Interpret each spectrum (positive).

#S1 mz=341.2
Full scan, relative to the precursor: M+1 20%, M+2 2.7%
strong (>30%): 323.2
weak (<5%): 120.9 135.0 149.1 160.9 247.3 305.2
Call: Ion formula probably C23H33O2+. The call may need more than this one scan. tR 4774 s. Energy setting: 35.

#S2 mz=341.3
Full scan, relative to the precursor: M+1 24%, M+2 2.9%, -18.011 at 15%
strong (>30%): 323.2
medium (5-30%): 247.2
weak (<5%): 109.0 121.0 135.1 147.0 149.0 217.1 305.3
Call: Ion formula probably C23H33O2+. The call may need more than this one scan. tR 4806 s. Energy setting: 35.

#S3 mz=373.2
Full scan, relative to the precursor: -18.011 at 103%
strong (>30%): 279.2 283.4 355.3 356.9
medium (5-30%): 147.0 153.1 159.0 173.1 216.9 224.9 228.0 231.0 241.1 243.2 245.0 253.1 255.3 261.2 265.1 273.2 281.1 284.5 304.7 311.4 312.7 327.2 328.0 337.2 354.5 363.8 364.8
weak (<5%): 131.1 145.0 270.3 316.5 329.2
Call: Ion formula probably C23H33O4+. The call may need more than this one scan. tR 4751 s. Energy setting: 35.

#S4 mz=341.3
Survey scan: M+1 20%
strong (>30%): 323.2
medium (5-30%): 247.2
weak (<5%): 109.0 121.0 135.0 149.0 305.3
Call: Ion formula probably C23H33O2+. The call may need more than this one scan. tR 4779 s. Energy setting: 35.

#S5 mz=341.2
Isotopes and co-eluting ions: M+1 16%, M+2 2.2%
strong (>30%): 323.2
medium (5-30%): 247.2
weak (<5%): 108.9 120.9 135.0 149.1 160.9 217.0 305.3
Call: Ion formula probably C23H33O2+. The call may need more than this one scan. tR 4777 s. Energy setting: 35.

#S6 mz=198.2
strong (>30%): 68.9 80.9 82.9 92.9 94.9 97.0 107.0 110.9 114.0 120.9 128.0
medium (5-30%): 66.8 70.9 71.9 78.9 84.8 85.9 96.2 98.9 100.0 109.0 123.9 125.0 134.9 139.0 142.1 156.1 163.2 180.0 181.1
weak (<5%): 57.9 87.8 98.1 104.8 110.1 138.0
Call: Ion formula probably C12H24NO+. The call may need more than this one scan. tR 4767 s. Energy setting: 35.

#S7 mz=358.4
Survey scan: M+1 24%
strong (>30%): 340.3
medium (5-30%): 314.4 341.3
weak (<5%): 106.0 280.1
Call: Ion formula probably C22H48NO2+. The call may need more than this one scan. tR 4777 s. Energy setting: 35.

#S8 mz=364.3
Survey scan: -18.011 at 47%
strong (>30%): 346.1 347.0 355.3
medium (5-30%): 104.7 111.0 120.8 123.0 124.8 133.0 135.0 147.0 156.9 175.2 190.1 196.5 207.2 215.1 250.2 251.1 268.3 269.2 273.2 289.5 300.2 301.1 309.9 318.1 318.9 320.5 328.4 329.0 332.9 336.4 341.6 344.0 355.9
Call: Ion formula probably C18H38NO6+. The call may need more than this one scan. tR 4795 s. Energy setting: 35.

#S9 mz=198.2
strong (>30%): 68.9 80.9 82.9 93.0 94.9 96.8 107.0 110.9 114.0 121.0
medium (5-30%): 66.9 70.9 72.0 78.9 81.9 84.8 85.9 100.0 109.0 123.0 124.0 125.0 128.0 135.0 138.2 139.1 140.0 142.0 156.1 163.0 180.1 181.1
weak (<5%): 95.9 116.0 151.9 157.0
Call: Ion formula probably C12H24NO+. The call may need more than this one scan. The spectrum may be mixed. tR 4795 s. Energy setting: 35.

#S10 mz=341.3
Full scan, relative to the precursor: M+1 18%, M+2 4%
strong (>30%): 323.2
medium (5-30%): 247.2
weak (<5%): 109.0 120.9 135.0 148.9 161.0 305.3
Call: Ion formula probably C23H33O2+. The call may need more than this one scan. tR 4828 s. Energy setting: 35.

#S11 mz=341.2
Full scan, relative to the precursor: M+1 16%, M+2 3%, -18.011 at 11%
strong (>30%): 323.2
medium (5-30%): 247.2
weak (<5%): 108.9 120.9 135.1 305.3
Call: Ion formula probably C23H33O2+. The call may need more than this one scan. tR 4803 s. Energy setting: 35.

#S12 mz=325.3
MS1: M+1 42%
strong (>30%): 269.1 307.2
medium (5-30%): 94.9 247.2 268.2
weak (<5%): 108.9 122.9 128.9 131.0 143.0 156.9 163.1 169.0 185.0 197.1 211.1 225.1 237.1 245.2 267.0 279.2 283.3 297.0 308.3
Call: Ion formula probably C23H33O+. The call may need more than this one scan. tR 4825 s. Energy setting: 35.

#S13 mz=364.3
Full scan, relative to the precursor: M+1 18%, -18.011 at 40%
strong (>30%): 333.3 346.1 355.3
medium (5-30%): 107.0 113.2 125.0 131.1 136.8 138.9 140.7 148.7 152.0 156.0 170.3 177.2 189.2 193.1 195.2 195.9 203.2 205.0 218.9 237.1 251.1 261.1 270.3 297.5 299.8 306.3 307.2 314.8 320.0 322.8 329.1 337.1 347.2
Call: Ion formula probably C18H38NO6+. The call may need more than this one scan. tR 4771 s. Energy setting: 35.

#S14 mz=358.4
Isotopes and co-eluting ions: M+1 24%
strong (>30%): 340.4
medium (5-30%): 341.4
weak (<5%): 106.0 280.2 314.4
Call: Ion formula probably C22H48NO2+. The call may need more than this one scan. tR 4779 s. Energy setting: 35.

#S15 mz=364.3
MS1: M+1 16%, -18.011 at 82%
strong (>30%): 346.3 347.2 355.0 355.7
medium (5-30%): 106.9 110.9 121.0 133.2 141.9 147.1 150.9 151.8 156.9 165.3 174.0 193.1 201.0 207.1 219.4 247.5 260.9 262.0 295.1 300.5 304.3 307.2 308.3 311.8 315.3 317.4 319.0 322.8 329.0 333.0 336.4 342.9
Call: Ion formula probably C18H38NO6+. The call may need more than this one scan. tR 4773 s. Energy setting: 35.

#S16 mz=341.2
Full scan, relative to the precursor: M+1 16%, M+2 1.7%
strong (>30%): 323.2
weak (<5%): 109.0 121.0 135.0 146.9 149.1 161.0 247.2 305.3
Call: Ion formula probably C23H33O2+. The call may need more than this one scan. tR 4801 s. Energy setting: 35.

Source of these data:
Acquired on: LTQ-FT (Thermo Fisher Scientific)
This injection: blank or medium control
Study: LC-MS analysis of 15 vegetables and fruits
